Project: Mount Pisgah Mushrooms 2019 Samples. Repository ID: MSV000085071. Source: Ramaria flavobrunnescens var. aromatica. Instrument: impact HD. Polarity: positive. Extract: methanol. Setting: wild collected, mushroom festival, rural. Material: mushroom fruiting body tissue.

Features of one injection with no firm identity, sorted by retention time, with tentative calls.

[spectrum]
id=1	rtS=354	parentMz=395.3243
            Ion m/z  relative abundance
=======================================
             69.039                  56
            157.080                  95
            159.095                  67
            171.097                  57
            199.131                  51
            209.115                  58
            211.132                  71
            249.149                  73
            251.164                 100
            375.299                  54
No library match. No confident formula.

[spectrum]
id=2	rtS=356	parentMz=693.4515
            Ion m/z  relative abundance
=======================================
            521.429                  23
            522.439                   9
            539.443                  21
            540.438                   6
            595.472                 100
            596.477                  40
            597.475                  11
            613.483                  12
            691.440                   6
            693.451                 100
C39H66O8P+; most likely C39H65O8P as [M+H]+. No structure assigned. This scan alone may not settle the call. Confidence 0.71.
Peak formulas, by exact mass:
  m/z 595.472 C39H63O4+ (H3PO4 lost)
  m/z 613.483 C39H65O5+ (HPO3 lost)
  m/z 693.451 C39H66O8P+ (precursor)

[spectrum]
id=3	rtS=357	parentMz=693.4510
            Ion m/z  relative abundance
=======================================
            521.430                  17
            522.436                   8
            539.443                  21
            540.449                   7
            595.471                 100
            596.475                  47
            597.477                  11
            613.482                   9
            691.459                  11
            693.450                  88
Best ion formula, uncertain: C39H66O8P+. This scan alone may not settle the call.

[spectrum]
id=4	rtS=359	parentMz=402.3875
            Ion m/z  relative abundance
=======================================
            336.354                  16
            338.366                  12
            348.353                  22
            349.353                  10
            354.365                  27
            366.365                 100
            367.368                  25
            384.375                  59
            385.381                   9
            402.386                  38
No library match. No confident formula. Neutral losses: H2O to 384.375, 2 H2O to 366.365, 3 H2O to 348.353.

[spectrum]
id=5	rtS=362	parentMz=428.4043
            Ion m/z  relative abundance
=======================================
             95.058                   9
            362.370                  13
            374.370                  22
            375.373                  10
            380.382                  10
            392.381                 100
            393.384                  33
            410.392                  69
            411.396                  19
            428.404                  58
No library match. No confident formula. Neutral losses: H2O to 410.392, 2 H2O to 392.381, 3 H2O to 374.370.

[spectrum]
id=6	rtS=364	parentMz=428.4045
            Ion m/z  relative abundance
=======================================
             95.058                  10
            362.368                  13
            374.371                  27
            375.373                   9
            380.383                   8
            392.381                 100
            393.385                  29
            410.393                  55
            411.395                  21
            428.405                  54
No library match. No confident formula. Neutral losses: H2O to 410.393, 2 H2O to 392.381, 3 H2O to 374.371.

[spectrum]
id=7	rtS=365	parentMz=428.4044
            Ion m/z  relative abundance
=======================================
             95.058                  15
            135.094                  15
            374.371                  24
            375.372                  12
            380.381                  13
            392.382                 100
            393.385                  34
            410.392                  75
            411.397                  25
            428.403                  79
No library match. No confident formula. Neutral losses: H2O to 410.392, 2 H2O to 392.382, 3 H2O to 374.371.

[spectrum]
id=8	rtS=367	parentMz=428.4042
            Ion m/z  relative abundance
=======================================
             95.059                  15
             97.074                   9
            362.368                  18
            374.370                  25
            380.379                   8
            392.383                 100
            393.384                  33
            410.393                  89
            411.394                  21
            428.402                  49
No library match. No confident formula. Neutral losses: H2O to 410.393, 2 H2O to 392.383, 3 H2O to 374.370.

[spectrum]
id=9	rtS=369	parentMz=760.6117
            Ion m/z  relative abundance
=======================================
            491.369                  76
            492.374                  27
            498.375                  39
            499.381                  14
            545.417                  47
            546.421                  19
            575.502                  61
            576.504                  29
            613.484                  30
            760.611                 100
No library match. No confident formula.

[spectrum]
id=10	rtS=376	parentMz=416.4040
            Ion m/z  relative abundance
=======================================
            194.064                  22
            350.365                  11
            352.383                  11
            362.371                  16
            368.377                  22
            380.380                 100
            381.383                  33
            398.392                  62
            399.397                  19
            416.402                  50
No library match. No confident formula. Neutral losses: H2O to 398.392, 3 H2O to 362.371.

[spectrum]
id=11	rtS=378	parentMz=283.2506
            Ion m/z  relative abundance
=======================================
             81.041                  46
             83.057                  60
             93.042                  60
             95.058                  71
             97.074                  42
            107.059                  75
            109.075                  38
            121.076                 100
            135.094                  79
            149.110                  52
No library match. No confident formula.

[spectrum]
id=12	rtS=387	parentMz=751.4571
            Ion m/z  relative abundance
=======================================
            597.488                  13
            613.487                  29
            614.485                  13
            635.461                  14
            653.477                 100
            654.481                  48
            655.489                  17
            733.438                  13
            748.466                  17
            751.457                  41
Best ion formula, uncertain: C39H69NaO10P+. This ion alone may not settle the call. Confidence 0.61.
Peak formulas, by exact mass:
  m/z 597.488 C37H66NaO4+ (C2H3O6P lost)
  m/z 614.485 C37H67NaO5+•
  m/z 653.477 C39H66NaO6+ (H3PO4 lost)
  m/z 655.489 C39H68NaO6+ (HO4P lost)
  m/z 733.438 C39H67NaO9P+ (H2O lost)
  m/z 751.457 C39H69NaO10P+ (precursor)

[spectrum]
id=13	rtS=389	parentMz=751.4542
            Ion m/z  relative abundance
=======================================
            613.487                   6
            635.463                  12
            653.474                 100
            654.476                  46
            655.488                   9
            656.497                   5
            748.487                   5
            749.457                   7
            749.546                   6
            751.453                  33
Best ion formula, uncertain: C39H69NaO10P+. This ion alone may not settle the call. Confidence 0.68.
Peak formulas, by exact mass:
  m/z 653.474 C39H66NaO6+ (H3PO4 lost)
  m/z 655.488 C39H68NaO6+ (HO4P lost)
  m/z 751.453 C39H69NaO10P+ (precursor)

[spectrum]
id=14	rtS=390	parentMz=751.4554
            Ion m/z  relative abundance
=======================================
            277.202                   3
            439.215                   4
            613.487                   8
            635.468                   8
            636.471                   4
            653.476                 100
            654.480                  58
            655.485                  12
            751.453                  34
Best ion formula, uncertain: C39H69NaO10P+. This ion alone may not settle the call. Confidence 0.64.
Peak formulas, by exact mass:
  m/z 653.476 C39H66NaO6+ (H3PO4 lost)
  m/z 654.480 C39H67NaO6+•
  m/z 751.453 C39H69NaO10P+ (precursor)

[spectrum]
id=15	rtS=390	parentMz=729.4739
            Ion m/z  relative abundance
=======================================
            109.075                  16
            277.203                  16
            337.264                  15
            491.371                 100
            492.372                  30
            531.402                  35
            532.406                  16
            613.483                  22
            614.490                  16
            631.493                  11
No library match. No confident formula. Neutral losses: H3PO4 to 631.493. Fragments with one fitting formula: 109.075 C6H9N2+.

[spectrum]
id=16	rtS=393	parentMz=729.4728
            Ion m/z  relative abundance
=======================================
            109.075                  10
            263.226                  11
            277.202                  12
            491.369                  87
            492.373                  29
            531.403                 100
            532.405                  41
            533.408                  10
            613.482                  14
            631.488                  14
Best ion formula, uncertain: C39H70O10P+. This ion alone may not settle the call.

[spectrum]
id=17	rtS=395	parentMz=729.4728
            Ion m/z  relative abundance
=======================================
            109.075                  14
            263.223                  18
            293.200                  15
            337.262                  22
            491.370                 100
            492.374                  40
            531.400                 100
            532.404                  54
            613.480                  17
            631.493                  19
Best ion formula, uncertain: C39H70O10P+. This ion alone may not settle the call.

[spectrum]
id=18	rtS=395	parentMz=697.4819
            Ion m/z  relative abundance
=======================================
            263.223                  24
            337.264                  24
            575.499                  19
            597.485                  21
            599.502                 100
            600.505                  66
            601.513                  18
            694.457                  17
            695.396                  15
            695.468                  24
C39H70O8P+; most likely C39H69O8P as [M+H]+. No structure assigned.

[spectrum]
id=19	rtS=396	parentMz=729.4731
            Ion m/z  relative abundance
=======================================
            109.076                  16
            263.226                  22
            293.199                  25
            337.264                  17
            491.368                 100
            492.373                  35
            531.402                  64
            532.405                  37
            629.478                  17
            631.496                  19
Best ion formula, uncertain: C39H70O10P+. This ion alone may not settle the call.

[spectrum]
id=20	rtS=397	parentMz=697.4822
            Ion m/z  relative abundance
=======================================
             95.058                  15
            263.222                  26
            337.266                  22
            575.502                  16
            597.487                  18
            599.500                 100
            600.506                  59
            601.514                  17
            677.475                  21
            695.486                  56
Ion formula C39H70O8P+; adduct and structure open. This scan alone may not settle the call.

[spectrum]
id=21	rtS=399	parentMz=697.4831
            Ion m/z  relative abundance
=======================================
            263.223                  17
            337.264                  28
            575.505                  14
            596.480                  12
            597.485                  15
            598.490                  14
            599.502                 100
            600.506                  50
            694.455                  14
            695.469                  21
Likely the lipid PA 36:4 (C39H69O8P, [M+H]+). Confidence 0.82.
Peak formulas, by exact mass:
  m/z 575.505 C37H67O4+ (C2H3O4P lost)
  m/z 596.480 C39H64O4+•
  m/z 597.485 C39H65O4+ (H5O4P lost)
  m/z 599.502 C39H67O4+ (H3PO4 lost)

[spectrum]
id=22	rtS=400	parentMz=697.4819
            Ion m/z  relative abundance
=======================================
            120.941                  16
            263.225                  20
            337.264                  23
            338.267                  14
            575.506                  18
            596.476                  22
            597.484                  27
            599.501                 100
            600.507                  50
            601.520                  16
C39H70O8P+; most likely C39H69O8P as [M+H]+. No structure assigned.

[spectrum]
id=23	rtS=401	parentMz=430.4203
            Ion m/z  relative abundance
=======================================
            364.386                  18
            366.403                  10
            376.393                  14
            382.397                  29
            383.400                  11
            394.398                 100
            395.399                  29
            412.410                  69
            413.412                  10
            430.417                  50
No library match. No confident formula. Neutral losses: H2O to 412.410, 2 H2O to 394.398.

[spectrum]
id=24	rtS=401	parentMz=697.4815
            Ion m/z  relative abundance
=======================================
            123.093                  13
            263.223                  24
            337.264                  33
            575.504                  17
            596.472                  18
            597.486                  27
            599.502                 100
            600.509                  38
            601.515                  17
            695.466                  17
Likely the lipid PA 36:4 (C39H69O8P, [M+H]+). Confidence 0.81.
Peak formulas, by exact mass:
  m/z 575.504 C37H67O4+ (C2H3O4P lost)
  m/z 597.486 C39H65O4+ (H5O4P lost)
  m/z 599.502 C39H67O4+ (H3PO4 lost)
  m/z 600.509 C39H68O4+•

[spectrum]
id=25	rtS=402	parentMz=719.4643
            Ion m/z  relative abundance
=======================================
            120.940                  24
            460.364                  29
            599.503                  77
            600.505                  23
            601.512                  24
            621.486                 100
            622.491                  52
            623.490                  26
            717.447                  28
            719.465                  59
A weak lead: PA 36:4, C39H69O8P, [M+Na]+.

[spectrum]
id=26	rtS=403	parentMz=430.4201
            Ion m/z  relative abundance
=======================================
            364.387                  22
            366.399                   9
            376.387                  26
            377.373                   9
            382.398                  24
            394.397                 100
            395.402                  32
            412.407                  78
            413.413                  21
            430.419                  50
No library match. No confident formula. Neutral losses: 2 H2O to 394.397, 3 H2O to 376.387.

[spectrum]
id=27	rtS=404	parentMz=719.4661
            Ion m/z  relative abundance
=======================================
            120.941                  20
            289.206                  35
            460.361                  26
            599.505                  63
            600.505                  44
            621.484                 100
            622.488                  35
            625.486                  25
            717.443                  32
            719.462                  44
A weak lead: PA 36:4, C39H69O8P, [M+Na]+.

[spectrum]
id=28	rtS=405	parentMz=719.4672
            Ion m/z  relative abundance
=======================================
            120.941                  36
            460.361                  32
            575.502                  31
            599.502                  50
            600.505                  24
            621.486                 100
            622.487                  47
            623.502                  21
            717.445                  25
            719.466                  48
Best ion formula, uncertain: C39H69NaO8P+. Confidence 0.51.
Peak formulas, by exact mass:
  m/z 599.502 C37H68NaO4+ (C2HO4P lost)
  m/z 621.486 C39H66NaO4+ (H3PO4 lost)
  m/z 623.502 C39H68NaO4+ (HO4P lost)
  m/z 719.466 C39H69NaO8P+ (precursor)

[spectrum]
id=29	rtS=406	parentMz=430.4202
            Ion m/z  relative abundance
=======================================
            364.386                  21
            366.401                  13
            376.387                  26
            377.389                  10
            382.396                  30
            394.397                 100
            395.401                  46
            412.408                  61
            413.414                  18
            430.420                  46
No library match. No confident formula. Neutral losses: H2O to 412.408, 2 H2O to 394.397, 3 H2O to 376.387.

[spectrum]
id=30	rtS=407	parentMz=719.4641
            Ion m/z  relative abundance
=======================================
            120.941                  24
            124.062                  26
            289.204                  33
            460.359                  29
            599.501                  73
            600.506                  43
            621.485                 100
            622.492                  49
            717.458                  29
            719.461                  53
A weak lead: PA 36:4, C39H69O8P, [M+Na]+. Confidence 0.51.
Peak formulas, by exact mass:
  m/z 599.501 C37H68NaO4+ (C2HO4P lost)
  m/z 621.485 C39H66NaO4+ (H3PO4 lost)
  m/z 622.492 C39H67NaO4+•

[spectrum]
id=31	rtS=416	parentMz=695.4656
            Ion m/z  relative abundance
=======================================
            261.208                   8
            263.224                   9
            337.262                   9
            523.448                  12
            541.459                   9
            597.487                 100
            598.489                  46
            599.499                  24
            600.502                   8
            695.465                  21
Best ion formula, uncertain: C39H68O8P+. Confidence 0.60.
Peak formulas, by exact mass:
  m/z 541.459 C36H61O3+ (C3H7O5P lost)
  m/z 597.487 C39H65O4+ (H3PO4 lost)
  m/z 695.465 C39H68O8P+ (precursor)

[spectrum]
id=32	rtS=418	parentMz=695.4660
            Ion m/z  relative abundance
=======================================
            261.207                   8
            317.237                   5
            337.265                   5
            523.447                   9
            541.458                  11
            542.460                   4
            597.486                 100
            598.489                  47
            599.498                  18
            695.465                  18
Best ion formula, uncertain: C39H68O8P+. Confidence 0.60.
Peak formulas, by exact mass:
  m/z 261.207 C14H29O4+
  m/z 597.486 C39H65O4+ (H3PO4 lost)
  m/z 695.465 C39H68O8P+ (precursor)

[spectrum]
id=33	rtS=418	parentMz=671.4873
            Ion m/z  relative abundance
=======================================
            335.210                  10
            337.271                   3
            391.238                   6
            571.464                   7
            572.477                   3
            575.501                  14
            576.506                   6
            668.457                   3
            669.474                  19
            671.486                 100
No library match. No confident formula.

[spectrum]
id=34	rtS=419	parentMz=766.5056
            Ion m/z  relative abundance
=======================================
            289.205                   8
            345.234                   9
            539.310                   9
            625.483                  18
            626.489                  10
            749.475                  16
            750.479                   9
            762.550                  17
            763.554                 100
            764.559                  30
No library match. No confident formula. Neutral losses: NH3 to 749.475, C2H8NO4P to 625.483.
